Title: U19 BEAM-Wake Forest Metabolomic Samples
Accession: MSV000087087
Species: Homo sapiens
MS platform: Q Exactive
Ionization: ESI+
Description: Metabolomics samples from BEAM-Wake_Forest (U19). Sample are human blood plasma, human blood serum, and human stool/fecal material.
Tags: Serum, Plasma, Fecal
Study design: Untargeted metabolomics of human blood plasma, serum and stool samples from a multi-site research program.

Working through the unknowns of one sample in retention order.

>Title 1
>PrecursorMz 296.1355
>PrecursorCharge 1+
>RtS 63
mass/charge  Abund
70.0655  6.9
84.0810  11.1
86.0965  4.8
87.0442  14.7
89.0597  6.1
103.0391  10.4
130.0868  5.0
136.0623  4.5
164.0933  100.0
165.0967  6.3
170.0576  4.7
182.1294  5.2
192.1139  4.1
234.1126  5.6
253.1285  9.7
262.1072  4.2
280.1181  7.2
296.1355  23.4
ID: Likely N6,N6-Dimethyladenosine, CN(C)c1ncnc2c1ncn2C1OC(CO)C(O)C1O or a close isomer (C12H17N5O4, [M+H]+). This scan alone may not settle the call. (p = 0.72).
Ranked candidates for C12H17N5O4 [M+H]+: 0.37 N6,N6-Dimethyladenosine, CN(C)c1ncnc2c1ncn2C1OC(CO)C(O)C1O | 0.03 n6-ethyladenosine, CCNc1ncnc2c1ncn2C1OC(CO)C(O)C1O | 0.60 none of these
Peak formulas, by exact mass: 70.0655 C4H8N+ | 84.0810 C5H10N+ | 86.0965 C5H12N+ | 87.0442 C4H7O2+ | 89.0597 C4H9O2+ | 103.0391 C4H7O3+ loss of C8H11N5O | 130.0868 C6H12NO2+ loss of C6H6N4O2 | 136.0623 C5H6N5+ loss of C7H12O4 | 164.0933 C7H10N5+ loss of C5H8O4 | 182.1294 C9H16N3O+ loss of C3H2N2O3 | 192.1139 C10H14N3O+ loss of C2H4N2O3 | 296.1355 C12H18N5O4+ precursor

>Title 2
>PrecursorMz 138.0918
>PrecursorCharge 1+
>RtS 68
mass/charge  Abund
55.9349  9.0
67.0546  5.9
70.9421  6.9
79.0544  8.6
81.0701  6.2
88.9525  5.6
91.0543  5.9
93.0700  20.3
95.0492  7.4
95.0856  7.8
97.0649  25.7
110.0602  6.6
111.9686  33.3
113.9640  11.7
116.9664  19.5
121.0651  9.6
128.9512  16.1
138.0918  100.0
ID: Best ion formula, uncertain: C8H12NO+. Possibly formed in the source.

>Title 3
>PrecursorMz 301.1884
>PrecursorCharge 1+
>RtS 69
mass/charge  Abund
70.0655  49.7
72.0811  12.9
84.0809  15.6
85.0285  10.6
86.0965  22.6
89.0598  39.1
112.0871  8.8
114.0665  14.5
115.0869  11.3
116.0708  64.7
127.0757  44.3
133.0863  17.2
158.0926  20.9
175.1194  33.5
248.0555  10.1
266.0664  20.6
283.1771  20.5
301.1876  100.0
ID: Ion C13H25N4O4+, likely [M+H]+ of C13H24N4O4; structure open. This scan alone may not settle the call. (p = 0.71).
Peak formulas, by exact mass: 70.0655 C4H8N+ | 72.0811 C4H10N+ | 84.0809 C5H10N+ | 85.0285 C4H5O2+ | 86.0965 C5H12N+ | 89.0598 C4H9O2+ | 112.0871 C5H10N3+ loss of C8H15NO4 | 114.0665 C4H8N3O+ loss of C9H17NO3 | 115.0869 C5H11N2O+ loss of C8H14N2O3 | 116.0708 C5H10NO2+ loss of C8H15N3O2 | 127.0757 C7H11O2+ loss of C6H14N4O2 | 133.0863 C6H13O3+ loss of C7H12N4O | 158.0926 C6H12N3O2+ loss of C7H13NO2 | 175.1194 C6H15N4O2+ loss of C7H10O2 | 283.1771 C13H23N4O3+ loss of H2O | 301.1876 C13H25N4O4+ precursor

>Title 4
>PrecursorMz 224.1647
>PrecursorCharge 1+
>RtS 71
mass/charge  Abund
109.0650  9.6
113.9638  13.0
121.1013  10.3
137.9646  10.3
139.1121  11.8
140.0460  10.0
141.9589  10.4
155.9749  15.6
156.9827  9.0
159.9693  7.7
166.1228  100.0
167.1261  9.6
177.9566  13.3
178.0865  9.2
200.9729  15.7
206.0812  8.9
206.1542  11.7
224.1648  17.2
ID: Ion C13H22NO2+, likely [M+H]+ of C13H21NO2; structure open. (p = 0.83).
Peak formulas, by exact mass: 109.0650 C7H9O+ loss of C6H13NO | 121.1013 C9H13+ loss of C4H9NO2 | 139.1121 C9H15O+ loss of C4H7NO | 166.1228 C10H16NO+ loss of C3H6O | 206.1542 C13H20NO+ loss of H2O | 224.1648 C13H22NO2+ precursor

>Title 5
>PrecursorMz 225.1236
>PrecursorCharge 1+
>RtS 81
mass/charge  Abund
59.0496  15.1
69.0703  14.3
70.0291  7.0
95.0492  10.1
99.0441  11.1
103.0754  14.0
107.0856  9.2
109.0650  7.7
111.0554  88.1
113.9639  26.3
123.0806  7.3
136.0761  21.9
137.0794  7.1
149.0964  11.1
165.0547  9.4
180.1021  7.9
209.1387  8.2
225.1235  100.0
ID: Ion C11H17N2O3+, likely [M+H]+ of C11H16N2O3; structure open. (p = 0.84).
Ranked candidates for C11H16N2O3 [M+H]+: 0.35 Butalbital, C=CCC1(CC(C)C)C(=O)NC(=O)NC1=O | 0.10 Talbutal, C=CCC1(C(C)CC)C(=O)NC(=O)NC1=O | 0.03 Vinbarbital, CCC=C(C)C1(CC)C(=O)NC(=O)NC1=O | 0.52 none of these
Peak formulas, by exact mass: 59.0496 C3H7O+ loss of C8H10N2O2 | 69.0703 C5H9+ loss of C6H8N2O3 | 70.0291 C3H4NO+ loss of C8H13NO2 | 95.0492 C6H7O+ loss of C5H10N2O2 | 99.0441 C5H7O2+ loss of C6H10N2O | 103.0754 C5H11O2+ loss of C6H6N2O | 107.0856 C8H11+ loss of C3H6N2O3 | 109.0650 C7H9O+ loss of C4H8N2O2 | 111.0554 C5H7N2O+ loss of C6H10O2 | 123.0806 C8H11O+ loss of C3H6N2O2 | 136.0761 C8H10NO+ loss of C3H7NO2 | 149.0964 C10H13O+ loss of CH4N2O2 | 165.0547 C9H9O3+ loss of C2H8N2 | 180.1021 C10H14NO2+ loss of CH3NO | 225.1235 C11H17N2O3+ precursor

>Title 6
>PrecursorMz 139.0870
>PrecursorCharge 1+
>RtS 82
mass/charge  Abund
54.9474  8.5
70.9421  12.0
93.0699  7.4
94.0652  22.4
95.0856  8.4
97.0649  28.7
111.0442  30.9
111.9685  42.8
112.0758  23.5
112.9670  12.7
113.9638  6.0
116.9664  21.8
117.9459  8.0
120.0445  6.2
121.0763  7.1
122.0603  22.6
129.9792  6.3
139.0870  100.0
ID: Best ion formula, uncertain: C7H11N2O+.

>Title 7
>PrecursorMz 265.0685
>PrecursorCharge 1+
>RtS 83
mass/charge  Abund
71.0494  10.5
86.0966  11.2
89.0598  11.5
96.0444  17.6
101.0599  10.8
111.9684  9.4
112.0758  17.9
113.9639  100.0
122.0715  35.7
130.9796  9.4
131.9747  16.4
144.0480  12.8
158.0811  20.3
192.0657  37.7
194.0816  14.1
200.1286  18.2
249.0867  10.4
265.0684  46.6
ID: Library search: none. No formula scored well. Small ions: 158.0811 C7H12NO3+, 122.0715 C6H8N3+, 112.0758 C6H10NO+, 101.0599 C5H9O2+, 96.0444 C5H6NO+, 89.0598 C4H9O2+, 86.0966 C5H12N+, 71.0494 C4H7O+.

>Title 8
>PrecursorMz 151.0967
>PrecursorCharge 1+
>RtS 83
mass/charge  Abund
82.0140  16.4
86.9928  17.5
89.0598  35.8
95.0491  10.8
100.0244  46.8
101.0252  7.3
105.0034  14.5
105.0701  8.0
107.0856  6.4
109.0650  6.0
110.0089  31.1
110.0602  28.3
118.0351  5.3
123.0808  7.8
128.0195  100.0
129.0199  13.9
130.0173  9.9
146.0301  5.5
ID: Ion C6H15O4+, likely [M+H]+ of C6H14O4; structure open. Some main peaks are unassigned, so the spectrum may be mixed.

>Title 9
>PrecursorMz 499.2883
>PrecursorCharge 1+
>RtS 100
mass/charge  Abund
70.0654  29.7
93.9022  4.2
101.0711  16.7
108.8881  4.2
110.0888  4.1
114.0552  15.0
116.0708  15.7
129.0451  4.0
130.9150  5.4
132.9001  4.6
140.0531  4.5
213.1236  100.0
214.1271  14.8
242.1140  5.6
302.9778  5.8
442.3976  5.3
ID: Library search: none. No formula scored well. Small ions: 116.0708 C5H10NO2+, 114.0552 C5H8NO2+, 101.0711 C4H9N2O+, 70.0654 C4H8N+.

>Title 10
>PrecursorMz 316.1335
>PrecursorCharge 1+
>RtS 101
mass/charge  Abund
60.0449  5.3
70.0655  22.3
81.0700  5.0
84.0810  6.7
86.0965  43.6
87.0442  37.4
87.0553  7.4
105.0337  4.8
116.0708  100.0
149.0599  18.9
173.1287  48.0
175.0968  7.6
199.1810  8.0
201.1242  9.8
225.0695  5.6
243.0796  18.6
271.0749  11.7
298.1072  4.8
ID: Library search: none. No formula scored well. Mass differences fit C2H7N to 271.0749. Small ions: 173.1287 C8H17N2O2+, 116.0708 C5H10NO2+, 87.0553 C3H7N2O+, 87.0442 C4H7O2+, 86.0965 C5H12N+, 84.0810 C5H10N+, 81.0700 C6H9+, 70.0655 C4H8N+, 60.0449 C2H6NO+.

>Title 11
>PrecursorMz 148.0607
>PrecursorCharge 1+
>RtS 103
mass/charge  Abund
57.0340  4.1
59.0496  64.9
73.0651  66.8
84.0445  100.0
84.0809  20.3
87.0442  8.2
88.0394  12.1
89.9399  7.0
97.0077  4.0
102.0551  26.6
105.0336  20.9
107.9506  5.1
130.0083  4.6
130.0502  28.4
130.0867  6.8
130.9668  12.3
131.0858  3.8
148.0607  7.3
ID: Tentatively glutamic acid, NC(CCC(=O)O)C(=O)O (C5H9NO4, [M+H]+). This scan alone may not settle the call. (p = 0.54).
Ranked candidates for C5H9NO4 [M+H]+: 0.54 glutamic acid, NC(CCC(=O)O)C(=O)O | 0.46 none of these
Peak formulas, by exact mass: 57.0340 C3H5O+ loss of C2H5NO3 | 59.0496 C3H7O+ loss of C2H3NO3 | 73.0651 C4H9O+ loss of CHNO3 | 84.0445 C4H6NO+ loss of CH2O2 + H2O | 87.0442 C4H7O2+ loss of CH3NO2 | 88.0394 C3H6NO2+ loss of C2H4O2 | 102.0551 C4H8NO2+ loss of CH2O2 | 130.0502 C5H8NO3+ loss of H2O | 148.0607 C5H10NO4+ precursor

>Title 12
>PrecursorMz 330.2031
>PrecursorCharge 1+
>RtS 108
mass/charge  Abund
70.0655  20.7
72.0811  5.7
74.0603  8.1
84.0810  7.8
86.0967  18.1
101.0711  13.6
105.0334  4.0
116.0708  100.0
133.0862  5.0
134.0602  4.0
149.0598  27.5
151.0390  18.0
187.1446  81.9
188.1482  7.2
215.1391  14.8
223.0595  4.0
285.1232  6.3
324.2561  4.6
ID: Ion C15H28N3O5+, likely [M+H]+ of C15H27N3O5; structure open. Class: Carboxylic acids and derivatives. (p = 0.97).
Ranked candidates for C15H27N3O5 [M+H]+: 0.17 Thr-Ile-Pro, CCC(C)C(NC(=O)C(N)C(C)O)C(=O)N1CCCC1C(=O)O | 0.09 Thr-Leu-Pro, CC(C)CC(NC(=O)C(N)C(C)O)C(=O)N1CCCC1C(=O)O | 0.74 none of these
Peak formulas, by exact mass: 70.0655 C4H8N+ | 72.0811 C4H10N+ | 74.0603 C3H8NO+ | 84.0810 C5H10N+ | 86.0967 C5H12N+ | 101.0711 C4H9N2O+ | 105.0334 C7H5O+ | 116.0708 C5H10NO2+ | 133.0862 C6H13O3+ loss of C9H15N3O2 | 149.0598 C9H9O2+ loss of C6H19N3O3 | 151.0390 C8H7O3+ loss of C7H21N3O2 | 187.1446 C9H19N2O2+ loss of C6H9NO3 | 215.1391 C10H19N2O3+ loss of C5H9NO2

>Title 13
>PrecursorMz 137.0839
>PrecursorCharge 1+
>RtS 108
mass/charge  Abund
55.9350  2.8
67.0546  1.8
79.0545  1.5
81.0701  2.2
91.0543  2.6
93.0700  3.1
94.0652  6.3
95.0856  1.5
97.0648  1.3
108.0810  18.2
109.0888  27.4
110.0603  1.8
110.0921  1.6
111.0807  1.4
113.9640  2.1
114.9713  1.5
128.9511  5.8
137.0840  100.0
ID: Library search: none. No formula scored well. Mass differences fit CO to 109.0888. Small ions: 110.0603 C6H8NO+, 108.0810 C7H10N+, 95.0856 C7H11+, 94.0652 C6H8N+, 93.0700 C7H9+, 91.0543 C7H7+, 81.0701 C6H9+, 79.0545 C6H7+, 67.0546 C5H7+.

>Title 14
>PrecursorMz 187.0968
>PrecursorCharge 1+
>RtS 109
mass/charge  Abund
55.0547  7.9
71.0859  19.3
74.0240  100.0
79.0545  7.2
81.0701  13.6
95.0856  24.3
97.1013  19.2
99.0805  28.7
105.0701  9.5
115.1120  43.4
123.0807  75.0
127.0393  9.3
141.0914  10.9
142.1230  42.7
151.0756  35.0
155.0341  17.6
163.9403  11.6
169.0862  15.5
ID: Ion C9H15O4+, likely [M+H]+ of C9H14O4; structure open. (p = 0.88).
Peak formulas, by exact mass: 55.0547 C4H7+ loss of C5H8O4 | 71.0859 C5H11+ loss of C4H4O4 | 79.0545 C6H7+ loss of C3H8O4 | 81.0701 C6H9+ loss of C3H6O4 | 95.0856 C7H11+ loss of C2H4O4 | 97.1013 C7H13+ loss of C2H2O4 | 99.0805 C6H11O+ loss of C3H4O3 | 105.0701 C8H9+ loss of CH6O4 | 115.1120 C7H15O+ loss of C2O3 | 123.0807 C8H11O+ loss of CH2O2 + H2O | 127.0393 C6H7O3+ loss of C3H8O | 141.0914 C8H13O2+ loss of CH2O2 | 151.0756 C9H11O2+ loss of 2 H2O | 169.0862 C9H13O3+ loss of H2O

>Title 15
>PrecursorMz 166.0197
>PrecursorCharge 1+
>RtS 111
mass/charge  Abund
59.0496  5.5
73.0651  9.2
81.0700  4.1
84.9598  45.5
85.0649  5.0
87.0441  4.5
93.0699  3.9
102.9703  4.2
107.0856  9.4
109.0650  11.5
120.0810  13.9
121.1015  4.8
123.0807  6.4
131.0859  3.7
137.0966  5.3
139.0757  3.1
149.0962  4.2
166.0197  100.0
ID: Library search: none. No formula scored well.

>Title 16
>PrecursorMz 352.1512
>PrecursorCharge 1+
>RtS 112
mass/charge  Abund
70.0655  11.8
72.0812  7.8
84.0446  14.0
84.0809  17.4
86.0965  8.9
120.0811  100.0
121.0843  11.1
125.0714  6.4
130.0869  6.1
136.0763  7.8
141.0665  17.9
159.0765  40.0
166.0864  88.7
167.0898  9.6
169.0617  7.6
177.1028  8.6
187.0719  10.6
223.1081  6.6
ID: Likely Glu-Gly-Phe, NC(CCC(=O)O)C(=O)NCC(=O)NC(Cc1ccccc1)C(=O)O or a close isomer (C16H21N3O6, [M+H]+). Class: Polypeptides. (p = 0.73).
Ranked candidates for C16H21N3O6 [M+H]+: 0.73 Glu-Gly-Phe, NC(CCC(=O)O)C(=O)NCC(=O)NC(Cc1ccccc1)C(=O)O | 0.27 none of these
Peak formulas, by exact mass: 70.0655 C4H8N+ | 72.0812 C4H10N+ | 84.0446 C4H6NO+ | 84.0809 C5H10N+ | 86.0965 C5H12N+ | 120.0811 C8H10N+ | 125.0714 C6H9N2O+ | 130.0869 C6H12NO2+ | 136.0763 C8H10NO+ | 141.0665 C6H9N2O2+ | 159.0765 C6H11N2O3+ loss of C10H11NO3 | 166.0864 C9H12NO2+ loss of C7H10N2O4 | 169.0617 C7H9N2O3+ loss of C9H13NO3 | 177.1028 C10H13N2O+ loss of C6H9NO5 | 187.0719 C7H11N2O4+ loss of C9H11NO2 | 223.1081 C11H15N2O3+ loss of C5H7NO3

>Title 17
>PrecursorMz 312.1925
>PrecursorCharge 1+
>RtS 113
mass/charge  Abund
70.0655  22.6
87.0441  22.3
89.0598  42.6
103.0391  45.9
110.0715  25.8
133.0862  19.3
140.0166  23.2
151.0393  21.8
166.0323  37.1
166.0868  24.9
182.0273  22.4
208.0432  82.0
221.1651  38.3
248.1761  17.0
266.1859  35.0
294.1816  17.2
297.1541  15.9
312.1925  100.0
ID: Ion C15H26N3O4+, likely [M+H]+ of C15H25N3O4; structure open. This scan alone may not settle the call. (p = 0.79).
Peak formulas, by exact mass: 70.0655 C4H8N+ | 87.0441 C4H7O2+ | 103.0391 C4H7O3+ | 110.0715 C5H8N3+ | 151.0393 C8H7O3+ loss of C7H19N3O | 166.0868 C9H12NO2+ loss of C6H14N2O2 | 221.1651 C13H21N2O+ loss of C2H5NO3 | 248.1761 C14H22N3O+ loss of CH2O2 + H2O | 266.1859 C14H24N3O2+ loss of CH2O2 | 294.1816 C15H24N3O3+ loss of H2O | 312.1925 C15H26N3O4+ precursor

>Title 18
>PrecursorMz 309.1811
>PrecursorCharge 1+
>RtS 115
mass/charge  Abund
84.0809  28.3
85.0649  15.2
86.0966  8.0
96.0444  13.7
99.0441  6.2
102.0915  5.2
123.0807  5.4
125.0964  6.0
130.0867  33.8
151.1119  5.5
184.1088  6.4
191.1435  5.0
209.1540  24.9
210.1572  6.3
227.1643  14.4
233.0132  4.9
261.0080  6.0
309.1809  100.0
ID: Ion C16H25N2O4+, likely [M+H]+ of C16H24N2O4; structure open. This scan alone may not settle the call. (p = 0.73).
Peak formulas, by exact mass: 84.0809 C5H10N+ | 85.0649 C5H9O+ | 86.0966 C5H12N+ | 96.0444 C5H6NO+ | 99.0441 C5H7O2+ | 102.0915 C5H12NO+ | 123.0807 C8H11O+ loss of C8H14N2O3 | 125.0964 C8H13O+ loss of C8H12N2O3 | 130.0867 C6H12NO2+ loss of C10H13NO2 | 151.1119 C10H15O+ loss of C6H10N2O3 | 191.1435 C13H19O+ loss of C3H6N2O3 | 209.1540 C13H21O2+ loss of C3H4N2O2 | 227.1643 C13H23O3+ loss of C3H2N2O | 309.1809 C16H25N2O4+ precursor

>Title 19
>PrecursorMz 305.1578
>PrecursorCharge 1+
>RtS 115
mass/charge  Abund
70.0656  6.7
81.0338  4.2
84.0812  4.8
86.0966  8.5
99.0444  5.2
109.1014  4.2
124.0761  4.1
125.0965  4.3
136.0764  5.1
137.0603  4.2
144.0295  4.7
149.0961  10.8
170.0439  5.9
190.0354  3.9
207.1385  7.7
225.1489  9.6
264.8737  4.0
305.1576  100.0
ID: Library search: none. No formula scored well. Small ions: 149.0961 C10H13O+, 137.0603 C8H9O2+, 136.0764 C8H10NO+, 125.0965 C8H13O+, 124.0761 C7H10NO+, 109.1014 C8H13+, 99.0444 C5H7O2+, 86.0966 C5H12N+, 84.0812 C5H10N+, 81.0338 C5H5O+, 70.0656 C4H8N+.

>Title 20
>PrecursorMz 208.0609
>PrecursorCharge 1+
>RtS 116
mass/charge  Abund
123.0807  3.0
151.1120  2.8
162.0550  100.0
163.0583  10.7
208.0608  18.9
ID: Best ion formula, uncertain: C10H10NO4+. (p = 0.74).
Peak formulas, by exact mass: 162.0550 C9H8NO2+ loss of CH2O2 | 208.0608 C10H10NO4+ precursor

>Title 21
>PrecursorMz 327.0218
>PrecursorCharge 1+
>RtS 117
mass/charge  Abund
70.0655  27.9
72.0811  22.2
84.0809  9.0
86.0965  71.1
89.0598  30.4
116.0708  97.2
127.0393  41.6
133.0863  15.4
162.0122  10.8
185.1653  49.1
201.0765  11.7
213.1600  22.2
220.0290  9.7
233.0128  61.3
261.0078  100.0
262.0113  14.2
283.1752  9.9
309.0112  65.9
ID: Likely Hirudonucleodisulfide b, CSc1c(C(O)CO)sc2nc3[nH]c(=O)[nH]c(=O)c3nc12 (C11H10N4O4S2, [M+H]+).

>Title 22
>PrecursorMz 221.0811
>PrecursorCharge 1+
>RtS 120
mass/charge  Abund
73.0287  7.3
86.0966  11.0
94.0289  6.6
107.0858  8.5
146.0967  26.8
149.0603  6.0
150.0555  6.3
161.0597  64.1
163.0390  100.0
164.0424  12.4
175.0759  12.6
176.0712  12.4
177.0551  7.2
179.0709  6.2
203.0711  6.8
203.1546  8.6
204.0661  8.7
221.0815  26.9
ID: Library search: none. No formula scored well. Mass differences fit CH2O2 to 175.0759, C2H4O2 to 161.0597. Small ions: 107.0858 C8H11+, 86.0966 C5H12N+, 73.0287 C3H5O2+.

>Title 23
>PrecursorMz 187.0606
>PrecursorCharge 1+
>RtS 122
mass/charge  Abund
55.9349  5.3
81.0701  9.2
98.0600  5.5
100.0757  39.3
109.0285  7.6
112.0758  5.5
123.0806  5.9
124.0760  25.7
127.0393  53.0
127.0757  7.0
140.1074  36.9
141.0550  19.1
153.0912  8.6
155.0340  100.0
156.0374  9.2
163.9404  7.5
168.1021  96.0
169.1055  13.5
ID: Ion C8H11O5+, likely [M+H]+ of C8H10O5; structure open. Some main peaks are unassigned, so the spectrum may be mixed.

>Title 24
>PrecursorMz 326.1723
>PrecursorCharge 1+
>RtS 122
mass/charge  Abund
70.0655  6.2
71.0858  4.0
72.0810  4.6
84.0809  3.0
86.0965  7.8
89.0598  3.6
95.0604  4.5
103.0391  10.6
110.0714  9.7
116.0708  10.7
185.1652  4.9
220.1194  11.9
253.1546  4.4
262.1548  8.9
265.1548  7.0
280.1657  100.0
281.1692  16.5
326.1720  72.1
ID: Ion C15H24N3O5+, likely [M+H]+ of C15H23N3O5; structure open. (p = 0.72).
Peak formulas, by exact mass: 70.0655 C4H8N+ | 72.0810 C4H10N+ | 86.0965 C5H12N+ | 95.0604 C5H7N2+ | 103.0391 C4H7O3+ | 110.0714 C5H8N3+ | 116.0708 C5H10NO2+ | 185.1652 C10H21N2O+ loss of C5H3NO4 | 253.1546 C13H21N2O3+ loss of C2H3NO2 | 262.1548 C14H20N3O2+ loss of CH2O2 + H2O | 265.1548 C14H21N2O3+ loss of CH3NO2 | 280.1657 C14H22N3O3+ loss of CH2O2 | 326.1720 C15H24N3O5+ precursor

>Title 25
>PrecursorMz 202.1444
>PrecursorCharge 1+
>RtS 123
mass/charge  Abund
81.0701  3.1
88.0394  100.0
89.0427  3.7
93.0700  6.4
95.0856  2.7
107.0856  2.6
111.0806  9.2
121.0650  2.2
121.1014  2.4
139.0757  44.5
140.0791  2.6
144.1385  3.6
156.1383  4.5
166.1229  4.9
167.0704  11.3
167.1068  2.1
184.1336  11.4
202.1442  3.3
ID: Best ion formula, uncertain: C10H20NO3+. (p = 0.81).
Peak formulas, by exact mass: 88.0394 C3H6NO2+ loss of C7H14O | 93.0700 C7H9+ loss of C3H11NO3 | 111.0806 C7H11O+ loss of C3H9NO2 | 139.0757 C8H11O2+ loss of C2H9NO | 156.1383 C9H18NO+ loss of CH2O2 | 166.1229 C10H16NO+ loss of 2 H2O | 184.1336 C10H18NO2+ loss of H2O | 202.1442 C10H20NO3+ precursor
